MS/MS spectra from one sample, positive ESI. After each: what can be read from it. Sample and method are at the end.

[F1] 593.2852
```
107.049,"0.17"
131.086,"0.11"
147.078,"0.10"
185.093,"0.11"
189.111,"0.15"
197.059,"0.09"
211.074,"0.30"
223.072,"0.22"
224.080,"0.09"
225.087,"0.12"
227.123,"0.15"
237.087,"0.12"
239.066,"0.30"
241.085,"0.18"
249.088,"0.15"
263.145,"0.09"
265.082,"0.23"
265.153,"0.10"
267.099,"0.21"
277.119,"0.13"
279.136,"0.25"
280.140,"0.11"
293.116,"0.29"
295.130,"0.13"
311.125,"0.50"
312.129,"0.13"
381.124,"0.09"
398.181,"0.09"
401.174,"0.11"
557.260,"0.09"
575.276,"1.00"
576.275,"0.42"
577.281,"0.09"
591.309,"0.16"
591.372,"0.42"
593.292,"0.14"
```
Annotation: Ion formula probably C38H41O6+. This scan alone may not settle the call. Some main peaks are unassigned, so the spectrum may be mixed. RT = 6.0 min

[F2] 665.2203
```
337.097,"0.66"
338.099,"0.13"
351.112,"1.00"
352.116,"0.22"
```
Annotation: Tentative formulas, best first: C35H37O13+ (score 0.16, explains 96%). RT = 6.4 min

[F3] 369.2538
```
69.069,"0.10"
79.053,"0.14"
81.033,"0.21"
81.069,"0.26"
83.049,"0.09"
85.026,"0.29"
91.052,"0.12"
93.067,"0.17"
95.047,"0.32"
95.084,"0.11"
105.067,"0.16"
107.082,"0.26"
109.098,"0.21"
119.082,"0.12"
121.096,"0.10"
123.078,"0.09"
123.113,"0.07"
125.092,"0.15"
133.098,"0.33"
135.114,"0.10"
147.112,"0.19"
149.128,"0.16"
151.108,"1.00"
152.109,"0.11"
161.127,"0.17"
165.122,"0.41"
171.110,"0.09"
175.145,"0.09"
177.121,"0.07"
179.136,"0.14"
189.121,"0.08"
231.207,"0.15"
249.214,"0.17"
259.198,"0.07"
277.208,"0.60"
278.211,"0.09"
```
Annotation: Low-mass fragments fit 165.122 C6H17N2O3+, 147.112 C6H15N2O2+, 69.069 C5H9+. RT = 6.4 min

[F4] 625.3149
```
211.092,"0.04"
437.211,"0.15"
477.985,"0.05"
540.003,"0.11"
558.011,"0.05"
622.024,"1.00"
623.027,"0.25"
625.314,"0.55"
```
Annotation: Ion formula probably C30H50NaO12+. This scan alone may not settle the call. Some main peaks are unassigned, so the spectrum may be mixed. RT = 5.8 min

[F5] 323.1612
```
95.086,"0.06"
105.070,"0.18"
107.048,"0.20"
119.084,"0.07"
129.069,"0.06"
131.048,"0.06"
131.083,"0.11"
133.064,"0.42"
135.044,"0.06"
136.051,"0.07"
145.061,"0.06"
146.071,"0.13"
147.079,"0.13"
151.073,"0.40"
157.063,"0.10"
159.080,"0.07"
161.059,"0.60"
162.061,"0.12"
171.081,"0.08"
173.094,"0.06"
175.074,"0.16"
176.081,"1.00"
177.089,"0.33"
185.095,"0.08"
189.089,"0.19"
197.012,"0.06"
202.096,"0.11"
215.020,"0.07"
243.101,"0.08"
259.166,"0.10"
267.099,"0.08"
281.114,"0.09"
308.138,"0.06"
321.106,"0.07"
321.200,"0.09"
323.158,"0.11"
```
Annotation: Ion formula probably C21H23O3+. This scan alone may not settle the call. Some main peaks are unassigned, so the spectrum may be mixed. RT = 5.9 min

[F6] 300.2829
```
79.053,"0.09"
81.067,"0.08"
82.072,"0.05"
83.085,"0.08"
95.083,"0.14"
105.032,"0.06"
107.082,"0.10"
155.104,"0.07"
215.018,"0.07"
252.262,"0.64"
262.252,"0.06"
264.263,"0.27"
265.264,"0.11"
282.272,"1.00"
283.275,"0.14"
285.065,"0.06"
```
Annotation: Neutral losses: H2O to 282.272, 2 H2O to 264.263. Low-mass fragments fit 83.085 C6H11+. RT = 6.3 min

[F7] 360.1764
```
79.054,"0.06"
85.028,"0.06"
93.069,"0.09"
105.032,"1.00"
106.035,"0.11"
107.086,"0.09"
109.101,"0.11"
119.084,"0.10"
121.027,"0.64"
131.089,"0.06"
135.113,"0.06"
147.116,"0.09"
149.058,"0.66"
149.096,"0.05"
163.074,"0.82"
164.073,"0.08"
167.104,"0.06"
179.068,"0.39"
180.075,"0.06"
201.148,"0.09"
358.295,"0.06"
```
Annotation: Ion formula C20H26NO5+; adduct and structure open. This scan alone may not settle the call. RT = 6.0 min.
Assigned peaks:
  79.054: C6H7+
  85.028: C4H5O2+
  93.069: C7H9+
  105.032: C7H5O+
  107.086: C8H11+
  109.101: C8H13+
  119.084: C9H11+
  121.027: C7H5O2+
  147.116: C11H15+
  149.058: C9H9O2+
  149.096: C10H13O+
  201.148: C11H21O3+

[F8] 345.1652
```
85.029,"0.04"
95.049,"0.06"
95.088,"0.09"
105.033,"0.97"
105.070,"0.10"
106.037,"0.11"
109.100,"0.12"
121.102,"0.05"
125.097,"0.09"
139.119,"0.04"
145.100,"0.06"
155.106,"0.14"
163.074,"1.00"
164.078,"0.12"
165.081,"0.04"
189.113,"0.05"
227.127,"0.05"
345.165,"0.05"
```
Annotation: Tentative formulas, best first: C15H25N2O7+ (score 0.23, explains 93%). Low-mass fragments fit 95.088 C7H11+. RT = 5.8 min

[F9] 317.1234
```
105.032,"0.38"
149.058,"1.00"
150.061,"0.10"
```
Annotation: Ion formula probably C14H21O8+. This spectrum alone may not be enough to confirm it. Some main peaks are unassigned, so the spectrum may be mixed. RT = 6.1 min

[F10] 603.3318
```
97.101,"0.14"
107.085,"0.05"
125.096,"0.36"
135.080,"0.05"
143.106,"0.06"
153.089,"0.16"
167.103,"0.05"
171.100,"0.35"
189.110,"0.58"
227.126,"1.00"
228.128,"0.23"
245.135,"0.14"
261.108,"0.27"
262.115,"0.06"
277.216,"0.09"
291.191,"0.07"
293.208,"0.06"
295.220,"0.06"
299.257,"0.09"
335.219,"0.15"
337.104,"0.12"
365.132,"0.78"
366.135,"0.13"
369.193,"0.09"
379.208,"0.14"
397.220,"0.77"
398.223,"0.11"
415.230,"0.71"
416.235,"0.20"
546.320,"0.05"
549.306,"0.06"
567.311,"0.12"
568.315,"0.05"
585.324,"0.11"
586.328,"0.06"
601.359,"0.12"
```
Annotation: Ion formula probably C30H51O12+. RT = 5.9 min.
Assigned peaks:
  97.101: C7H13+
  107.085: C8H11+
  125.096: C8H13O+
  135.080: C9H11O+
  143.106: C8H15O2+
  171.100: C9H15O3+
  227.126: C12H19O4+
  245.135: C19H17+
  277.216: C18H29O2+
  299.257: C18H35O3+
  335.219: C20H31O4+
  369.193: C19H29O7+
  379.208: C21H31O6+
  397.220: C21H33O7+
  415.230: C21H35O8+
  549.306: C30H45O9+
  567.311: C30H47O10+
  585.324: C30H49O11+

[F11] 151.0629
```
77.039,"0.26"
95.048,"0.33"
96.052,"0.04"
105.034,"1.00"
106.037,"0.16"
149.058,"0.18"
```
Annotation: C6H7N4O+; most likely C6H6N4O as [M+H]+. No structure assigned. This scan alone may not settle the call. RT = 6.0 min

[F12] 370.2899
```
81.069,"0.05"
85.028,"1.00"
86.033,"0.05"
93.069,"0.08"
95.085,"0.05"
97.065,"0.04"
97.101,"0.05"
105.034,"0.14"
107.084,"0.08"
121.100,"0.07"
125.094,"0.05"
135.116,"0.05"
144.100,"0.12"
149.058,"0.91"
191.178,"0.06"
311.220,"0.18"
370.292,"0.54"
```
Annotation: Neutral losses: C3H9N to 311.220. Low-mass fragments fit 97.101 C7H13+. RT = 6.1 min

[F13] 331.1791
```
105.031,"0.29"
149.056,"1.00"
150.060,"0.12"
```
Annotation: Tentative formulas, best first: C15H28N2O4P+ (score 0.28, explains 85%). RT = 6.5 min

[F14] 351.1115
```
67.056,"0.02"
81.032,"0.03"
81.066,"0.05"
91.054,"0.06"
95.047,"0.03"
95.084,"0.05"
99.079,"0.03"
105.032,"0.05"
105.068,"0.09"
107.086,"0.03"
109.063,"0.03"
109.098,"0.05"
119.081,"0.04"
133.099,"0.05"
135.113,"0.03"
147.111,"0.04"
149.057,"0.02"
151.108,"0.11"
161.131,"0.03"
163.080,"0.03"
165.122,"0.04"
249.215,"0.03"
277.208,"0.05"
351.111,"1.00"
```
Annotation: Low-mass fragments fit 165.122 C6H17N2O3+, 147.111 C6H15N2O2+, 67.056 C5H7+. RT = 6.4 min

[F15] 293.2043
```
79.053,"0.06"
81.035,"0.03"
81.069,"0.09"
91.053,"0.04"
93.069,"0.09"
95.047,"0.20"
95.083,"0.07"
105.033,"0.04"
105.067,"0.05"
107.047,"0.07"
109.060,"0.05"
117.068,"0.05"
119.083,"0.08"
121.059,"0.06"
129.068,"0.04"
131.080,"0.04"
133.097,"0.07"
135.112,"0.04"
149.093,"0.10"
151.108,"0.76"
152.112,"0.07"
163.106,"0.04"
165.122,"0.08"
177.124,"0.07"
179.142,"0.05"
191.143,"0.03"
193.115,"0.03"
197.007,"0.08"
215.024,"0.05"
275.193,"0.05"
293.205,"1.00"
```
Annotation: Tentative formulas, best first: C13H29N2O5+ (score 0.09, explains 74%). Low-mass fragments fit 165.122 C6H17N2O3+, 135.112 C5H15N2O2+. RT = 6.3 min

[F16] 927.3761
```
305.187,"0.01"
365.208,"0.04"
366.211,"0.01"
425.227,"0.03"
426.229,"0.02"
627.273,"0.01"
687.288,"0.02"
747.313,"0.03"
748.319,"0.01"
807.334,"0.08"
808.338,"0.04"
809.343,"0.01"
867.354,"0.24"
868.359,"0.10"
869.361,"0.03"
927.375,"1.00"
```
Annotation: Neutral losses: C2H4O2 to 867.354, C6H12O6 to 747.313. RT = 5.9 min

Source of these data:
Organism or sample type: Homo sapiens
Acquired on: maXis
Preparation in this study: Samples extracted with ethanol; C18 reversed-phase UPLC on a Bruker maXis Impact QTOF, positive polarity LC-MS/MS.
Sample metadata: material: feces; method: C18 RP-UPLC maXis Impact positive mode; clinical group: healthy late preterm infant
